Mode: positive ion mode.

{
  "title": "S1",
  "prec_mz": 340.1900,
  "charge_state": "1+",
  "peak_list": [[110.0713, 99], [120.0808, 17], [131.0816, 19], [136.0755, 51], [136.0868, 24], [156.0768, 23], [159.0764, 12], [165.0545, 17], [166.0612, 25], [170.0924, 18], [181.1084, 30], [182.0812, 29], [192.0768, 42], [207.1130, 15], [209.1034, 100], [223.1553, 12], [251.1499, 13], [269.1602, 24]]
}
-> By mass alone: 120.0808 C8H10N+. Commonly read as 120.0808 (phenylalanine immonium), though other structures fit. RT 0.5 min.

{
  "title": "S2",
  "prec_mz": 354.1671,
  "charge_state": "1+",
  "peak_list": [[84.0444, 5, "C4H6NO+"], [100.0757, 12, "C5H10NO+"], [101.0709, 18, "C4H9N2O+"], [127.0864, 5, "C6H11N2O+"], [136.0757, 28, "C8H10NO+"], [145.0972, 100, "C6H13N2O2+"], [165.0547, 20, "C9H9O3+ loss of C7H15N3O3"], [173.0921, 52, "C7H13N2O3+ loss of C9H11NO3"], [182.0812, 44, "C9H12NO3+ loss of C7H12N2O3"], [221.1284, 5, "C12H17N2O2+ loss of C4H7NO4"], [253.1182, 7, "C12H17N2O4+ loss of C4H7NO2"]]
}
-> [M+H]+ of C16H23N3O6; a weak lead is Ala-Thr-Tyr, CC(N)C(=O)NC(C(=O)NC(Cc1ccc(O)cc1)C(=O)O)C(C)O or something close to it. RT 0.7 min.
Chance of each structure for C16H23N3O6 [M+H]+: Thr-Ala-Tyr, CC(NC(=O)C(N)C(C)O)C(=O)NC(Cc1ccc(O)cc1)C(=O)O 0.07; Ala-Thr-Tyr, CC(N)C(=O)NC(C(=O)NC(Cc1ccc(O)cc1)C(=O)O)C(C)O 0.04; none of these 0.89

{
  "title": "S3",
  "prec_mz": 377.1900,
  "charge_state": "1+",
  "peak_list": [[86.0965, 21, "C5H12N+"], [116.0706, 23, "C5H10NO2+"], [120.0806, 19, "C8H10N+"], [133.0607, 11, "C4H9N2O3+"], [150.0914, 27, "C9H12NO+"], [180.1013, 8, "C10H14NO2+ loss of C6H15NO6"], [198.1124, 11, "C10H16NO3+ loss of C6H13NO5"], [215.1394, 21, "C10H19N2O3+ loss of C6H10O5"], [216.1232, 65, "C10H18NO4+ loss of C6H11NO4"], [217.1338, 42, "C13H17N2O+ loss of C3H12O7"], [245.1286, 19, "C14H17N2O2+ loss of C2H12O6"], [280.1278, 9], [293.1490, 100, "C15H21N2O4+ loss of CH8O4"], [311.1600, 13, "C15H23N2O5+ loss of CH6O3"], [323.1602, 10, "C16H23N2O5+ loss of 3 H2O"], [341.1709, 94, "C16H25N2O6+ loss of 2 H2O"], [359.1817, 27, "C16H27N2O7+ loss of H2O"], [377.1867, 15]]
}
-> Ion C16H29N2O8+, likely [M+H]+ of C16H28N2O8; structure open. RT 0.8 min.
Chance of each structure for C16H28N2O8 [M+H]+: CC(C)C(NCC(=O)C(O)C(O)C(O)CO)C(=O)N1CCCC1C(=O)O (in silico) 0.09; CC(C)C(NCC1(O)OC(CO)C(O)C1O)C(=O)N1CCCC1C(=O)O (in silico) 0.05; none of these 0.86

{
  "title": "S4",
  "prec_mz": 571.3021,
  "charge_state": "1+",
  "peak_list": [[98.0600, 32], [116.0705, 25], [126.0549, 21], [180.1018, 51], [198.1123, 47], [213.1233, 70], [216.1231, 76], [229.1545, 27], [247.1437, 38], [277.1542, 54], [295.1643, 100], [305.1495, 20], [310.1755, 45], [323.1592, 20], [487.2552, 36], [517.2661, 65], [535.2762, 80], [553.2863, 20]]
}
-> By mass alone: 116.0705 C5H10NO2+. RT 1.3 min.

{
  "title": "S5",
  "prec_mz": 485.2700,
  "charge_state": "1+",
  "peak_list": [[84.0444, 14, "C4H6NO+"], [86.0965, 27, "C5H12N+"], [87.0553, 25, "C3H7N2O+"], [101.0709, 14, "C4H9N2O+"], [128.0817, 13, "C5H10N3O+"], [129.0657, 13, "C5H9N2O2+"], [146.0923, 11, "C5H12N3O2+"], [157.1335, 37, "C8H17N2O+"], [185.1284, 23, "C9H17N2O2+"], [187.1077, 100, "C8H15N2O3+"], [212.1030, 8, "C9H14N3O3+"], [229.1546, 42, "C11H21N2O3+"], [239.1147, 12, "C10H15N4O3+"], [257.1241, 11, "C10H17N4O4+"], [267.0972, 19, "C12H15N2O5+"], [284.1238, 11, "C12H18N3O5+"], [299.1707, 15, "C13H23N4O4+ loss of C8H14N2O3"], [301.1498, 17, "C12H21N4O5+ loss of C9H16N2O2"]]
}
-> Ion C21H37N6O7+, likely [M+H]+ of C21H36N6O7; structure open. RT 1.5 min.

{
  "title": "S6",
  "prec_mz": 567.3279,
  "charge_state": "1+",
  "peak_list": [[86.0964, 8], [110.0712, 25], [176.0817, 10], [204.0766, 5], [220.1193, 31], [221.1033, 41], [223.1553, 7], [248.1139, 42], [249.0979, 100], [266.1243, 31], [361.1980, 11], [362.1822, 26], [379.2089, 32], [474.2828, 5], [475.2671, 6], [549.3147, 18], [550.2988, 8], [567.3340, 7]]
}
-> By mass alone: 86.0964 C5H12N+. RT 1.6 min.

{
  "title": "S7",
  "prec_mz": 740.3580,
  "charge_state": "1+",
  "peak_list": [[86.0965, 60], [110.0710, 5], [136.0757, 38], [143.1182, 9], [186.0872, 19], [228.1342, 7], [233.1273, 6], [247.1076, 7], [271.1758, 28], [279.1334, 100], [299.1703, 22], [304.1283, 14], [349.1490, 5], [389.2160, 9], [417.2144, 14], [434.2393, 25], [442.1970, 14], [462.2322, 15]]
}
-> By mass alone: 143.1182 C7H15N2O+, 110.0710 C5H8N3+, 86.0965 C5H12N+. Commonly read as 86.0965 (leucine or isoleucine immonium), though other structures fit. RT 2.5 min.

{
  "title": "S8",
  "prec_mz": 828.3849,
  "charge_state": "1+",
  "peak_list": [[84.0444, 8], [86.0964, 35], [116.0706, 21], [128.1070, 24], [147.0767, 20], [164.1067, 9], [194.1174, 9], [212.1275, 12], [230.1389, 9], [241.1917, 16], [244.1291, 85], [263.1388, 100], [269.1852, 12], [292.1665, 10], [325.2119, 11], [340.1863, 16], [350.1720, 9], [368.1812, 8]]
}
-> By mass alone: 116.0706 C5H10NO2+, 86.0964 C5H12N+, 84.0444 C4H6NO+. Commonly read as 86.0964 (leucine or isoleucine immonium), though other structures fit. RT 2.7 min.

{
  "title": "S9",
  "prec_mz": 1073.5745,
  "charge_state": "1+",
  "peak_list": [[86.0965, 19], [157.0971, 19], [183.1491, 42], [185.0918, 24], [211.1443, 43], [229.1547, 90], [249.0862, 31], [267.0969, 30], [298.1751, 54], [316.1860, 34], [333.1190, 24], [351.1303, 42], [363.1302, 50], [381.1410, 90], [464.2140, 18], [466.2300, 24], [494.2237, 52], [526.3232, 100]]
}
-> By mass alone: 86.0965 C5H12N+. Commonly read as 86.0965 (leucine or isoleucine immonium), though other structures fit. RT 2.8 min.

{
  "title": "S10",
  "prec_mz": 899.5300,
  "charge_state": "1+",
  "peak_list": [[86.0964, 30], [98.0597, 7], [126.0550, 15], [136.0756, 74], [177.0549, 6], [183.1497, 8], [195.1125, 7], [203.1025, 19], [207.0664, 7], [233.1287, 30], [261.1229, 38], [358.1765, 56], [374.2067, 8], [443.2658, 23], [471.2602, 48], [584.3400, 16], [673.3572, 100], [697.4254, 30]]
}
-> By mass alone: 86.0964 C5H12N+. Commonly read as 86.0964 (leucine or isoleucine immonium), though other structures fit. RT 3.0 min.

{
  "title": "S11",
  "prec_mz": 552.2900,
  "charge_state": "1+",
  "peak_list": [[86.0965, 54, "C5H12N+"], [110.0713, 30, "C5H8N3+"], [164.1071, 47, "C10H14NO+"], [183.1493, 35, "C10H19N2O+"], [194.1175, 36, "C11H16NO2+"], [211.1442, 37, "C11H19N2O2+"], [212.1283, 30, "C11H18NO3+"], [229.1548, 16, "C11H21N2O3+"], [230.1387, 88, "C11H20NO4+"], [261.1595, 49, "C15H21N2O2+"], [277.1544, 32, "C15H21N2O3+"], [291.1698, 22, "C16H23N2O3+"], [309.1805, 31, "C16H25N2O4+"], [324.2284, 15, "C17H30N3O3+"], [326.2075, 19, "C16H28N3O4+"], [468.2495, 100, "C26H34N3O5+ loss of CH8O4"], [498.2600, 33, "C27H36N3O6+ loss of 3 H2O"], [516.2701, 51, "C27H38N3O7+ loss of 2 H2O"]]
}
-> Ion formula probably C27H42N3O9+. RT 3.0 min.

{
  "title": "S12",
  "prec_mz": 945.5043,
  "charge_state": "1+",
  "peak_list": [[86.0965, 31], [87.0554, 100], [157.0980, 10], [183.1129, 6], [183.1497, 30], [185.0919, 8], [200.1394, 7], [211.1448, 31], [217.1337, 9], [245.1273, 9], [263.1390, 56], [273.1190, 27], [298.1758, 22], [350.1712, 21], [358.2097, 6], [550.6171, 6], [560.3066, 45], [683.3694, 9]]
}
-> By mass alone: 87.0554 C3H7N2O+, 86.0965 C5H12N+. Commonly read as 86.0965 (leucine or isoleucine immonium), though other structures fit. RT 3.0 min.

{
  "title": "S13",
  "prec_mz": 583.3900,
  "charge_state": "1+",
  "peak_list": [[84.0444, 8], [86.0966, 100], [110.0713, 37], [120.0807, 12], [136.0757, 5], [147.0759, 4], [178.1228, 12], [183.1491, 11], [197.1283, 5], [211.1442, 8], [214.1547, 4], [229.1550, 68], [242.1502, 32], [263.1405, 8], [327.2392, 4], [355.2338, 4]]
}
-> By mass alone: 120.0807 C8H10N+, 86.0966 C5H12N+, 84.0444 C4H6NO+. Commonly read as 86.0966 (leucine or isoleucine immonium), though other structures fit. RT 3.1 min.

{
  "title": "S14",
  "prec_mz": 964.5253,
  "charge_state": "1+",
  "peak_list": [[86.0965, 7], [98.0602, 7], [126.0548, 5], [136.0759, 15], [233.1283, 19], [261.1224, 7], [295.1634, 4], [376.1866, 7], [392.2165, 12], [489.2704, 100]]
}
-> By mass alone: 136.0759 C8H10NO+, 98.0602 C5H8NO+, 86.0965 C5H12N+. RT 3.4 min.

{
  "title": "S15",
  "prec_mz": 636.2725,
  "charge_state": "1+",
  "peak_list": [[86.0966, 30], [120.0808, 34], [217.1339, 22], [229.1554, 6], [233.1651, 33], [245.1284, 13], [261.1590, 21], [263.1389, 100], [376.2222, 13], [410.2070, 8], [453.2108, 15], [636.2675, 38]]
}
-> By mass alone: 120.0808 C8H10N+, 86.0966 C5H12N+. Commonly read as 120.0808 (phenylalanine immonium), 86.0966 (leucine or isoleucine immonium), though other structures fit. RT 3.6 min.

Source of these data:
Sample origin: Zea mays, Bacillus subtilis
Mass spectrometer: Q-Exactive
Preparation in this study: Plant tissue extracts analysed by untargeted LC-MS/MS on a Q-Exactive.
Time: time point T3
Material: seed
Project: Corn Time Laps II
